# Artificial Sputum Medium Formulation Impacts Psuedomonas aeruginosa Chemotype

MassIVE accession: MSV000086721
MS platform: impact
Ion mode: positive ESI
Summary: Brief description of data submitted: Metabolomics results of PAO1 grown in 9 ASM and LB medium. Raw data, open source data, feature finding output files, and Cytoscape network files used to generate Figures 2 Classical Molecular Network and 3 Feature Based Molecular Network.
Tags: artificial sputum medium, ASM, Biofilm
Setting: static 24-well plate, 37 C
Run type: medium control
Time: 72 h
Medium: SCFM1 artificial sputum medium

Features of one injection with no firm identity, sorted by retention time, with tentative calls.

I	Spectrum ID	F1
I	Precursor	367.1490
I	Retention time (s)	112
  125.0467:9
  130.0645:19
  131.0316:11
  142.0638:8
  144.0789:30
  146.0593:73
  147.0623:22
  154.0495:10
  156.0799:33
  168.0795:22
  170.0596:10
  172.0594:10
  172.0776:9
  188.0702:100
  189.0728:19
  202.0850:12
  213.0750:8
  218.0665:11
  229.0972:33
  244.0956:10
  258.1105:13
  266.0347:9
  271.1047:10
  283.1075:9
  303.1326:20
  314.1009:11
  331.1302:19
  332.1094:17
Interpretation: Tentatively 1-beta-D-Glucopyranosyl-L-tryptophan, NC(Cc1cn(C2OC(CO)C(O)C(O)C2O)c2ccccc12)C(=O)O (C17H22N2O7, [M+H]+). Class: Nucleoside and nucleotide analogues. Estimated probability 0.67.
Ranked candidates for C17H22N2O7 [M+H]+: 1-beta-D-Glucopyranosyl-L-tryptophan, NC(Cc1cn(C2OC(CO)C(O)C(O)C2O)c2ccccc12)C(=O)O (0.67) | Tryptophan 2-C-mannoside, NC(Cc1c(C2OC(CO)C(O)C(O)C2O)[nH]c2ccccc12)C(=O)O (0.09) | something else (0.24)

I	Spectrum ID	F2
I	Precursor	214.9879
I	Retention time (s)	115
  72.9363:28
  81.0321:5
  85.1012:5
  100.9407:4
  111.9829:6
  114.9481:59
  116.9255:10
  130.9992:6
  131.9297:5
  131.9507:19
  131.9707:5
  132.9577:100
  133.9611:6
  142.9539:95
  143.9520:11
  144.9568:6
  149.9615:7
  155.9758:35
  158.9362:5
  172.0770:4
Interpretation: Likely inorganic or metal-containing ion. Estimated probability 0.80.

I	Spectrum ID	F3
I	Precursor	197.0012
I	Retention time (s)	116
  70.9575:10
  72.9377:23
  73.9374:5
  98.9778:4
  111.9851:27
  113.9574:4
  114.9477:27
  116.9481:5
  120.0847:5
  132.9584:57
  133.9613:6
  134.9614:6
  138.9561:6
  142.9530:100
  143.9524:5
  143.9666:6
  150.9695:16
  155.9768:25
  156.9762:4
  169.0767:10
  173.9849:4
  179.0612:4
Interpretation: Likely inorganic or metal-containing ion. Estimated probability 0.80.

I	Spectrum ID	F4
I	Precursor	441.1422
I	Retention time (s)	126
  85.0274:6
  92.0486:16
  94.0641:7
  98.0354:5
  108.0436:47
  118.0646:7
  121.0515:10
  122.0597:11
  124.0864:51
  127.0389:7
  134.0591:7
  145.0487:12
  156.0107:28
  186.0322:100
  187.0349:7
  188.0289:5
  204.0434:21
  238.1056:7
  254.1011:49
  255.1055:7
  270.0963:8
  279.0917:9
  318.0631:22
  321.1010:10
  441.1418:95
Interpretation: [M+H]+ of C18H24N4O7S, probably Cc1cc(C)nc(NS(=O)(=O)c2ccc(NC3OC(CO)C(O)C(O)C3O)cc2)n1. Estimated probability 0.77.
Ranked candidates for C18H24N4O7S [M+H]+: Cc1cc(C)nc(NS(=O)(=O)c2ccc(NC3OC(CO)C(O)C(O)C3O)cc2)n1 (0.77) | something else (0.23)

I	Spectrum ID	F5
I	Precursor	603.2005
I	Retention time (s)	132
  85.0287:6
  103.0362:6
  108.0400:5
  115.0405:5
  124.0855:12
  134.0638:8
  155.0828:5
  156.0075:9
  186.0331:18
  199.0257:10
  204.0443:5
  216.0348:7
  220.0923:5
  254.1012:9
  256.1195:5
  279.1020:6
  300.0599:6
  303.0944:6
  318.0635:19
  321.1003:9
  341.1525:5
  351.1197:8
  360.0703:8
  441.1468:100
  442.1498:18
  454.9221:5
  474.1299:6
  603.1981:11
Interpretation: Neutral losses: C6H10O5 to 441.1468.

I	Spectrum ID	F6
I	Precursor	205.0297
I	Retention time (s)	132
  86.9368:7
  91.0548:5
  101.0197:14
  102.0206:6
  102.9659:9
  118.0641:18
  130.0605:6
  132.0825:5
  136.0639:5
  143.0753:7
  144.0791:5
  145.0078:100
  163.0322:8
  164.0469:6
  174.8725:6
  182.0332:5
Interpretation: Neutral losses: C2H4O2 to 145.0078.

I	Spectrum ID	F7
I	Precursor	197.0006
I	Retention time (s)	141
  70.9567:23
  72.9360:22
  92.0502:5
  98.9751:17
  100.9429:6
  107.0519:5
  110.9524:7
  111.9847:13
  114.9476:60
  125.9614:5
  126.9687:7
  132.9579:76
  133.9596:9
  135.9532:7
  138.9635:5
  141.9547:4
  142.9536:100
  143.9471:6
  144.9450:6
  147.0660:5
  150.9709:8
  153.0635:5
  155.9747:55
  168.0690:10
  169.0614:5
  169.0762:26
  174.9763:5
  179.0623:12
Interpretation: Likely inorganic or metal-containing ion. Estimated probability 0.80.

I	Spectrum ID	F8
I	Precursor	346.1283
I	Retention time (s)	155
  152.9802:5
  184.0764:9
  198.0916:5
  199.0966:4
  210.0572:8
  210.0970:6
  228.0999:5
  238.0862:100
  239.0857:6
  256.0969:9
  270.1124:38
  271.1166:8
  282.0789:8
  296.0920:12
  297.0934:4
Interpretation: Best ion formula, uncertain: C18H20NO6+. Estimated probability 0.54.

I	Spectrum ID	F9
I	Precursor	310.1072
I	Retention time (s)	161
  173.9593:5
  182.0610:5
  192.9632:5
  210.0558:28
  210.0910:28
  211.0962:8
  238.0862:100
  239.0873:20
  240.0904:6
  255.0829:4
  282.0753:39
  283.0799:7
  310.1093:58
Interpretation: Best ion formula, uncertain: C18H16NO4+. Estimated probability 0.58.

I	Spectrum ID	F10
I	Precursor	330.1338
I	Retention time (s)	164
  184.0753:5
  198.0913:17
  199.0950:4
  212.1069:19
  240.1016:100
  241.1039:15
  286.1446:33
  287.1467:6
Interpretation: Ion C18H20NO5+, likely [M+H]+ of C18H19NO5; structure open. Estimated probability 0.72.

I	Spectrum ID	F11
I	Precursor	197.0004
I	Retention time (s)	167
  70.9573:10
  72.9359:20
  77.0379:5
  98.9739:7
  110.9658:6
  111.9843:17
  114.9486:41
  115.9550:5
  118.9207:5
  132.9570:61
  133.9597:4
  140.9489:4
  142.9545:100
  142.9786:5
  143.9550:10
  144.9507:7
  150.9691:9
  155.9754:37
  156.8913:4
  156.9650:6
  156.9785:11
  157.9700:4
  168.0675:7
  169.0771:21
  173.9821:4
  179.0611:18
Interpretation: Likely inorganic or metal-containing ion. Estimated probability 0.80.

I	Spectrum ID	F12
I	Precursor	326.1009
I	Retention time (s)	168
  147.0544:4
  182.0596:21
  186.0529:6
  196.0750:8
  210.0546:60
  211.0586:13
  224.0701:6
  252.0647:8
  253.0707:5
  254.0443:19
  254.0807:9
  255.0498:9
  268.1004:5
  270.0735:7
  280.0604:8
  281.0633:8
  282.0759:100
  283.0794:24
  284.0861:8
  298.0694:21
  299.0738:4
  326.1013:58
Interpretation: Ion C18H16NO5+, likely [M+H]+ of C18H15NO5; structure open. Estimated probability 0.73.

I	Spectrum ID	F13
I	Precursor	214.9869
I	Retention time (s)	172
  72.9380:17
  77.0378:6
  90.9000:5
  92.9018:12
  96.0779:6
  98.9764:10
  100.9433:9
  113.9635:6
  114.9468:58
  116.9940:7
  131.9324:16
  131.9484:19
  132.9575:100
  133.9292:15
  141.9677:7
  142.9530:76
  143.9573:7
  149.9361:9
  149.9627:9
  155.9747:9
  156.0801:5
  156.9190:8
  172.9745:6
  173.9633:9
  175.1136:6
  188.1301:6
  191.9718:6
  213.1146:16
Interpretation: Likely inorganic or metal-containing ion. Estimated probability 0.80.

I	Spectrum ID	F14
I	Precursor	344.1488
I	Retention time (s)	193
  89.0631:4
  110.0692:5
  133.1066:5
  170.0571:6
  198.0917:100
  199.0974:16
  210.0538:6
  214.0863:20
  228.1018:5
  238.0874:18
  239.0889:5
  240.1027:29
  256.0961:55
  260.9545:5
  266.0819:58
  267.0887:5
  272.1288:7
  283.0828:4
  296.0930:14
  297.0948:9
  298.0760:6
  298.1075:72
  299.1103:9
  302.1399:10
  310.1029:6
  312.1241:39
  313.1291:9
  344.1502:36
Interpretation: Ion C19H22NO5+, likely [M+H]+ of C19H21NO5; structure open. Estimated probability 0.77.

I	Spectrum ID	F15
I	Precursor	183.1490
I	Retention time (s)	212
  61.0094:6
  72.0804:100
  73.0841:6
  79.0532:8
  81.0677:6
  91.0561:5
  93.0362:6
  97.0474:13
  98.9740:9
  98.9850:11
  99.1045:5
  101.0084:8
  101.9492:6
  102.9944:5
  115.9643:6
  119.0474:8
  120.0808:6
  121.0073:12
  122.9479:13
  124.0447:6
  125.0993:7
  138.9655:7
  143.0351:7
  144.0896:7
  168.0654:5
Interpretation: Ion C10H19N2O+, likely [M+H]+ of C10H18N2O; structure open. Estimated probability 0.76.

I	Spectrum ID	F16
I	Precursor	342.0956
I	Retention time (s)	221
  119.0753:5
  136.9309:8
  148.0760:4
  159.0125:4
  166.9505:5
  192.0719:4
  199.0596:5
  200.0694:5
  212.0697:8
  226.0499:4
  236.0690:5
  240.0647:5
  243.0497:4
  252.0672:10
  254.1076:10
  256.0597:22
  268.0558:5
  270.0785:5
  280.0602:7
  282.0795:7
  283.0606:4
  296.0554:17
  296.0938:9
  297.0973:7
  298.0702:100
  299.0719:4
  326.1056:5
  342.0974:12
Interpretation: Best ion formula, uncertain: C18H16NO6+. Estimated probability 0.80.

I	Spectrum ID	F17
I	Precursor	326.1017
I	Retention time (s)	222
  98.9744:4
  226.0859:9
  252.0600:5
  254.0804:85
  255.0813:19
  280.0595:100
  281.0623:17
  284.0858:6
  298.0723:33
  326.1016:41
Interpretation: Best ion formula, uncertain: C18H16NO5+. Estimated probability 0.55.

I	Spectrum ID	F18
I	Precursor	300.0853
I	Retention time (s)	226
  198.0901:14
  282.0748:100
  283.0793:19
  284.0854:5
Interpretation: Ion C16H14NO5+, likely [M+H]+ of C16H13NO5; structure open. Estimated probability 0.87.

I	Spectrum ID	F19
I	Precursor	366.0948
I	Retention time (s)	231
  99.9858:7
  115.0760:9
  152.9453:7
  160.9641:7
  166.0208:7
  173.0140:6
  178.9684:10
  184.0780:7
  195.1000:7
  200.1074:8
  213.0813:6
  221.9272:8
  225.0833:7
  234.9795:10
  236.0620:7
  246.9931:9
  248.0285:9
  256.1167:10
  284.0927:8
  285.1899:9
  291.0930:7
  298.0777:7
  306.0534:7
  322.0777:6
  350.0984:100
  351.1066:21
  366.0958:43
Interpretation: Best ion formula, uncertain: C18H17NNaO6+. Another ion of the same compound would help confirm this.
